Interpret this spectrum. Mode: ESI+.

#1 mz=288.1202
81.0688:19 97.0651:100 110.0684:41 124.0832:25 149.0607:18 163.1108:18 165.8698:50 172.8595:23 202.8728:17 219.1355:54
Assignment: Tentative composition C14H19NNaO4+.

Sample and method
Source: Homo sapiens
Acquired on: 6545 Q-TOF LC/MS
Project: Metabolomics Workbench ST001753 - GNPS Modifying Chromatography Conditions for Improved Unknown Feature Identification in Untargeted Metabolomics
